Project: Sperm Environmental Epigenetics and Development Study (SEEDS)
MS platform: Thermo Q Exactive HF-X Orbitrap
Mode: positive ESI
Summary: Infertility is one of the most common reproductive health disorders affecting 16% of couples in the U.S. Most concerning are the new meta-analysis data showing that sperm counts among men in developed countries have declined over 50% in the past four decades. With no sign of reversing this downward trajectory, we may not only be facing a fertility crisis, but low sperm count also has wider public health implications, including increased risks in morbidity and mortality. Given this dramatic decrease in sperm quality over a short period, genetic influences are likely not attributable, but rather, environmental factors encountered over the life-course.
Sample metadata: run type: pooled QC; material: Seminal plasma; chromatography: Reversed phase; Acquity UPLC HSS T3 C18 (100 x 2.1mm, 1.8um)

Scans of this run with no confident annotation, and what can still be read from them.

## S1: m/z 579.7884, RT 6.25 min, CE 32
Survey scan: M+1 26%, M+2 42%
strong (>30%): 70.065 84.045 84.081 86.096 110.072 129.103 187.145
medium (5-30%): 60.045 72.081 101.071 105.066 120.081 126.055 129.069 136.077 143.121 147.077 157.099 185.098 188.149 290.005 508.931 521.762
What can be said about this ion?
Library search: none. No confident formula. Fragments with one fitting formula: 147.077 C5H11N2O3+, 129.103 C6H13N2O+, 126.055 C6H8NO2+, 120.081 C8H10N+, 110.072 C5H8N3+, 105.066 C3H9N2O2+, 101.071 C4H9N2O+, 86.096 C5H12N+, 84.081 C5H10N+, 84.045 C4H6NO+, 72.081 C4H10N+, 70.065 C4H8N+, 60.045 C2H6NO+. Commonly read as 120.081 (phenylalanine immonium), 110.072 (histidine immonium), 86.096 (leucine or isoleucine immonium), though other structures fit.

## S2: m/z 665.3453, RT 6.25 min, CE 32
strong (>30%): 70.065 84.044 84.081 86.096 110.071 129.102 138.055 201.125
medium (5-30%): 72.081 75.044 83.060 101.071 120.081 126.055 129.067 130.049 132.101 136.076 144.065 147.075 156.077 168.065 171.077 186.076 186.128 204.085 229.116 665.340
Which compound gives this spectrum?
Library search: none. No confident formula. Fragments with one fitting formula: 156.077 C6H10N3O2+, 144.065 C6H10NO3+, 138.055 C7H8NO2+, 136.076 C8H10NO+, 129.102 C6H13N2O+, 126.055 C6H8NO2+, 120.081 C8H10N+, 110.071 C5H8N3+, 101.071 C4H9N2O+, 86.096 C5H12N+, 84.081 C5H10N+, 84.044 C4H6NO+, 83.060 C4H7N2+, 75.044 C3H7O2+, 72.081 C4H10N+, 70.065 C4H8N+. Commonly read as 136.076 (tyrosine immonium), 110.071 (histidine immonium), 86.096 (leucine or isoleucine immonium), though other structures fit. The spectrum may be mixed.

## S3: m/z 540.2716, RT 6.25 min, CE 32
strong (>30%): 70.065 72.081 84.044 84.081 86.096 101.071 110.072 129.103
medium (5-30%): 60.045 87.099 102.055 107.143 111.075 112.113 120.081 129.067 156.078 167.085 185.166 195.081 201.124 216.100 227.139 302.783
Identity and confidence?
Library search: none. No confident formula. Fragments with one fitting formula: 129.103 C6H13N2O+, 120.081 C8H10N+, 110.072 C5H8N3+, 102.055 C4H8NO2+, 101.071 C4H9N2O+, 86.096 C5H12N+, 84.081 C5H10N+, 84.044 C4H6NO+, 72.081 C4H10N+, 70.065 C4H8N+, 60.045 C2H6NO+. Commonly read as 120.081 (phenylalanine immonium), 110.072 (histidine immonium), 86.096 (leucine or isoleucine immonium), though other structures fit. The spectrum may be mixed.

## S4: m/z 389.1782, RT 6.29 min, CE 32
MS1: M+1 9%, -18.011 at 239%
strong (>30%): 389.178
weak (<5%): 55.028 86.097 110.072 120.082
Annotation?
Tentative composition C14H25N6O7+. This ion alone may not settle the call. Confidence 0.80.
Assigned peaks: m/z 389.178 C14H25N6O7+ precursor; m/z 110.072 C5H8N3+; m/z 86.097 C5H12N+

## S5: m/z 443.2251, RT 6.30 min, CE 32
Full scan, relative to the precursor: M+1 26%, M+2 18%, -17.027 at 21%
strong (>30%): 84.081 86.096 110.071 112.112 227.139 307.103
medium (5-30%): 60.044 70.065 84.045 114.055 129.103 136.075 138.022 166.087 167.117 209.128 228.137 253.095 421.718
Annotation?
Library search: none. No confident formula. Fragments with one fitting formula: 129.103 C6H13N2O+, 114.055 C5H8NO2+, 112.112 C7H14N+, 110.071 C5H8N3+, 86.096 C5H12N+, 84.081 C5H10N+, 84.045 C4H6NO+, 70.065 C4H8N+, 60.044 C2H6NO+. Commonly read as 110.071 (histidine immonium), 86.096 (leucine or isoleucine immonium), 84.081 (lysine or pipecolate immonium), though other structures fit.

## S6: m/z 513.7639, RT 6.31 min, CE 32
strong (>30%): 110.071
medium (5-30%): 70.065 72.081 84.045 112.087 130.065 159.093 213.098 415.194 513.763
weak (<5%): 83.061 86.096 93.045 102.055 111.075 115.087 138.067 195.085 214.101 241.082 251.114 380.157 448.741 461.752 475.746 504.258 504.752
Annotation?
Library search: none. No confident formula. Fragments with one fitting formula: 130.065 C9H8N+, 112.087 C5H10N3+, 110.071 C5H8N3+, 84.045 C4H6NO+, 72.081 C4H10N+, 70.065 C4H8N+. Commonly read as 110.071 (histidine immonium), though other structures fit. The spectrum may be mixed.

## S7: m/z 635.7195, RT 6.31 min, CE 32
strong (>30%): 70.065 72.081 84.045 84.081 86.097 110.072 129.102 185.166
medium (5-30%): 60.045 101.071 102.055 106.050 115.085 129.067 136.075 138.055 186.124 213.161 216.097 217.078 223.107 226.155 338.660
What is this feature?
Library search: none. No confident formula. Fragments with one fitting formula: 138.055 C7H8NO2+, 129.102 C6H13N2O+, 110.072 C5H8N3+, 106.050 C3H8NO3+, 102.055 C4H8NO2+, 101.071 C4H9N2O+, 86.097 C5H12N+, 84.081 C5H10N+, 84.045 C4H6NO+, 72.081 C4H10N+, 70.065 C4H8N+, 60.045 C2H6NO+. Commonly read as 110.072 (histidine immonium), 86.097 (leucine or isoleucine immonium), 84.081 (lysine or pipecolate immonium), though other structures fit. The spectrum may be mixed.

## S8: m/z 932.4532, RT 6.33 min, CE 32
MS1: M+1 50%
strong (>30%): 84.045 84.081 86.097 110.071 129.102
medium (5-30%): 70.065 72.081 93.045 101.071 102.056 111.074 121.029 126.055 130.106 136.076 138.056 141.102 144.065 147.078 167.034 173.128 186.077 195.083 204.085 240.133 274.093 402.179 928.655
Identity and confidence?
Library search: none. No confident formula. Fragments with one fitting formula: 144.065 C6H10NO3+, 141.102 C7H13N2O+, 136.076 C8H10NO+, 126.055 C6H8NO2+, 110.071 C5H8N3+, 102.056 C4H8NO2+, 101.071 C4H9N2O+, 93.045 C5H5N2+, 86.097 C5H12N+, 84.081 C5H10N+, 84.045 C4H6NO+, 72.081 C4H10N+, 70.065 C4H8N+. Commonly read as 110.071 (histidine immonium), 86.097 (leucine or isoleucine immonium), 84.081 (lysine or pipecolate immonium), though other structures fit.

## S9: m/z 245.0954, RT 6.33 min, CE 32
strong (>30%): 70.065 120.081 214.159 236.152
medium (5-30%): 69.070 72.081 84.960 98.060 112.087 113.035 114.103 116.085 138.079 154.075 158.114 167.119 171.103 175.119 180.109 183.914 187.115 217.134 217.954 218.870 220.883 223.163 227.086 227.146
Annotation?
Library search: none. No confident formula. Fragments with one fitting formula: 120.081 C8H10N+, 98.060 C5H8NO+, 72.081 C4H10N+, 70.065 C4H8N+, 69.070 C5H9+. Commonly read as 120.081 (phenylalanine immonium), 70.065 (proline immonium), though other structures fit. The spectrum may be mixed.

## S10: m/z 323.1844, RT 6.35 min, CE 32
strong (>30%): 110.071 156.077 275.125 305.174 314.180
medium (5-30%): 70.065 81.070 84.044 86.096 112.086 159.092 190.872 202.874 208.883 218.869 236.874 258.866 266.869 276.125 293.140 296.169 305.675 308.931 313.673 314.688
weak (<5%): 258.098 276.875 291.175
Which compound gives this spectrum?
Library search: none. No confident formula. Mass differences fit H2O to 305.174. Fragments with one fitting formula: 159.092 C10H11N2+, 156.077 C6H10N3O2+, 110.071 C5H8N3+, 86.096 C5H12N+, 84.044 C4H6NO+, 81.070 C6H9+, 70.065 C4H8N+. Commonly read as 110.071 (histidine immonium), though other structures fit. The spectrum may be mixed.

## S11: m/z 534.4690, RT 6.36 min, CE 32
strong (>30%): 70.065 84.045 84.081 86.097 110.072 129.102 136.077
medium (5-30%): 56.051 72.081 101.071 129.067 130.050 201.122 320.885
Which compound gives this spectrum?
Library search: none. No confident formula. Fragments with one fitting formula: 130.050 C5H8NO3+, 129.102 C6H13N2O+, 110.072 C5H8N3+, 101.071 C4H9N2O+, 86.097 C5H12N+, 84.081 C5H10N+, 84.045 C4H6NO+, 72.081 C4H10N+, 70.065 C4H8N+. Commonly read as 110.072 (histidine immonium), 86.097 (leucine or isoleucine immonium), 84.081 (lysine or pipecolate immonium), though other structures fit. The spectrum may be mixed.

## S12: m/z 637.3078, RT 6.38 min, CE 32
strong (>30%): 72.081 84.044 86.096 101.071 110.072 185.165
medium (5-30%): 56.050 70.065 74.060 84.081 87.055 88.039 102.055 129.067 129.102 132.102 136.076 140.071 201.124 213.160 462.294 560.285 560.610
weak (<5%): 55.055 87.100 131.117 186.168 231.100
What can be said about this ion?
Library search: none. Tentative formulas, best first: C30H45N4O11+ 0.18. Fragments with one fitting formula: 140.071 C7H10NO2+, 136.076 C8H10NO+, 132.102 C6H14NO2+, 129.102 C6H13N2O+, 110.072 C5H8N3+, 102.055 C4H8NO2+, 101.071 C4H9N2O+, 88.039 C3H6NO2+, 87.055 C3H7N2O+, 86.096 C5H12N+, 84.081 C5H10N+, 84.044 C4H6NO+, 74.060 C3H8NO+, 72.081 C4H10N+, 70.065 C4H8N+, 56.050 C3H6N+. Commonly read as 110.072 (histidine immonium), 86.096 (leucine or isoleucine immonium), 84.081 (lysine or pipecolate immonium), though other structures fit. The spectrum may be mixed.

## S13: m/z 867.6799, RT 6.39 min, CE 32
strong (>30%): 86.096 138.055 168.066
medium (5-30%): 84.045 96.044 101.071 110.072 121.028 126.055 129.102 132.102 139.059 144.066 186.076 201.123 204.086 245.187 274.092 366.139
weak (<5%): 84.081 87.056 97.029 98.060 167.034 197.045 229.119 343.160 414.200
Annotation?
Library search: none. No confident formula. Fragments with one fitting formula: 168.066 C8H10NO3+, 144.066 C6H10NO3+, 138.055 C7H8NO2+, 132.102 C6H14NO2+, 129.102 C6H13N2O+, 126.055 C6H8NO2+, 110.072 C5H8N3+, 101.071 C4H9N2O+, 96.044 C5H6NO+, 86.096 C5H12N+, 84.045 C4H6NO+. Commonly read as 110.072 (histidine immonium), 86.096 (leucine or isoleucine immonium), 84.045 (glutamate or glutamine fragment), though other structures fit. The spectrum may be mixed.

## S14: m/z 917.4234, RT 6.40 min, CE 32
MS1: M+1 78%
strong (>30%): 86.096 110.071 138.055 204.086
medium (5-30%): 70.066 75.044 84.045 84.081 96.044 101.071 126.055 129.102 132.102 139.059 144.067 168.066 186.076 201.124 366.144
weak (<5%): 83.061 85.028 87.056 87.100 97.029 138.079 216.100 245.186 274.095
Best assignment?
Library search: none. No confident formula. Fragments with one fitting formula: 168.066 C8H10NO3+, 138.055 C7H8NO2+, 132.102 C6H14NO2+, 129.102 C6H13N2O+, 126.055 C6H8NO2+, 110.071 C5H8N3+, 101.071 C4H9N2O+, 96.044 C5H6NO+, 86.096 C5H12N+, 84.081 C5H10N+, 84.045 C4H6NO+, 75.044 C3H7O2+, 70.066 C4H8N+. Commonly read as 110.071 (histidine immonium), 86.096 (leucine or isoleucine immonium), 84.045 (glutamate or glutamine fragment), though other structures fit.

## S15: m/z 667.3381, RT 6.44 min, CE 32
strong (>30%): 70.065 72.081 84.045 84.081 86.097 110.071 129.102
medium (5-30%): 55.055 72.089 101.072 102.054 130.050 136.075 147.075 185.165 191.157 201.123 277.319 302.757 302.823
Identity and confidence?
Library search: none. No confident formula. Fragments with one fitting formula: 130.050 C5H8NO3+, 129.102 C6H13N2O+, 110.071 C5H8N3+, 102.054 C4H8NO2+, 101.072 C4H9N2O+, 86.097 C5H12N+, 84.081 C5H10N+, 84.045 C4H6NO+, 72.081 C4H10N+, 70.065 C4H8N+, 55.055 C4H7+. Commonly read as 110.071 (histidine immonium), 86.097 (leucine or isoleucine immonium), 84.081 (lysine or pipecolate immonium), though other structures fit.

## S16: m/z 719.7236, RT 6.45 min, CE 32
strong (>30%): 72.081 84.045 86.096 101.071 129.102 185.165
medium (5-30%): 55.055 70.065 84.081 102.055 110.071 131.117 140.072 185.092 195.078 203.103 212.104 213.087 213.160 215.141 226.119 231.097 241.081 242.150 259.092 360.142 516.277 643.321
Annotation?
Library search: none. No confident formula. Fragments with one fitting formula: 129.102 C6H13N2O+, 110.071 C5H8N3+, 102.055 C4H8NO2+, 101.071 C4H9N2O+, 86.096 C5H12N+, 84.081 C5H10N+, 84.045 C4H6NO+, 72.081 C4H10N+, 70.065 C4H8N+, 55.055 C4H7+. Commonly read as 110.071 (histidine immonium), 86.096 (leucine or isoleucine immonium), 84.081 (lysine or pipecolate immonium), though other structures fit. The spectrum may be mixed.

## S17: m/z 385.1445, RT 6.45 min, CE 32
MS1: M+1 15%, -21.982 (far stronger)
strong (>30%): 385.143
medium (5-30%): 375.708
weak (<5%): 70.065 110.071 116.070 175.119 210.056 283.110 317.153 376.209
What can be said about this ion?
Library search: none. No confident formula. Fragments with one fitting formula: 116.070 C5H10NO2+, 110.071 C5H8N3+, 70.065 C4H8N+. Commonly read as 110.071 (histidine immonium), 70.065 (proline immonium), though other structures fit.

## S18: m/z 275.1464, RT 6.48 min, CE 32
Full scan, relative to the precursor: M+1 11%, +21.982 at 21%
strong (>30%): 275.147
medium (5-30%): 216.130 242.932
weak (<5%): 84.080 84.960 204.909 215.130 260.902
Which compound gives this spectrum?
Tentative composition C16H20NO3+. The selected precursor is its M+1 isotope peak.

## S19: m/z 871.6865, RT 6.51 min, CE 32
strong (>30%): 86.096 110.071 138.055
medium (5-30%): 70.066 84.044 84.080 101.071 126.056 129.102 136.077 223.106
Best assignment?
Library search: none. No confident formula. Fragments with one fitting formula: 138.055 C7H8NO2+, 129.102 C6H13N2O+, 110.071 C5H8N3+, 101.071 C4H9N2O+, 86.096 C5H12N+, 84.080 C5H10N+, 84.044 C4H6NO+, 70.066 C4H8N+. Commonly read as 110.071 (histidine immonium), 86.096 (leucine or isoleucine immonium), 84.044 (glutamate or glutamine fragment), though other structures fit. The spectrum may be mixed.
